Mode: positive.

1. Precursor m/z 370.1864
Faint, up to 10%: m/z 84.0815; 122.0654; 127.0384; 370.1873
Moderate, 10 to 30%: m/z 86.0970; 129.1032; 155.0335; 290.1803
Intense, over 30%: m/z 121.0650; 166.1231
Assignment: By mass alone: 129.1032 C6H13N2O+, 86.0970 C5H12N+, 84.0815 C5H10N+. Commonly read as 86.0970 (leucine or isoleucine immonium), though other structures fit. tR 3.0 min.

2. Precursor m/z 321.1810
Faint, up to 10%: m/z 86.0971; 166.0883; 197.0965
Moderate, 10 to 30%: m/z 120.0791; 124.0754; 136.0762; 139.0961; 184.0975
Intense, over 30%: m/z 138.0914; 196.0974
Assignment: By mass alone: 86.0971 C5H12N+. Ranked ion formulas (unconfirmed): C17H25N2O4+ 0.48. tR 3.5 min.

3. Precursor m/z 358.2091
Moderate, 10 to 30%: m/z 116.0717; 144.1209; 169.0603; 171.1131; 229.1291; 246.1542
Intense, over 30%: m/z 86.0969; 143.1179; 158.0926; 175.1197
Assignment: By mass alone: 116.0717 C5H10NO2+, 86.0969 C5H12N+. Commonly read as 86.0969 (leucine or isoleucine immonium), though other structures fit. tR 3.0 min.

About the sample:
Organism: Kyphosus
Acquired on: maXis
Preparation in this study: Digesta homogenized in 50% MeOH/H2O (1:20 w/v), extracted at 4 C, dried, reconstituted with sulfadimethoxine internal standard. Kinetex polar C18 column, water/acetonitrile with 0.1% formic acid, Bruker maXis HD qToF, ESI positive, DDA.
Sample metadata: method: polar C18, ESI positive, DDA, maXis HD; material: gut digesta; gut section: hindgut 2; extract: 50% MeOH/H2O
Study: Fishgut Samples from Kona June 2019
Tags: fish, gut, GI tract, pyloric caecum, stomach
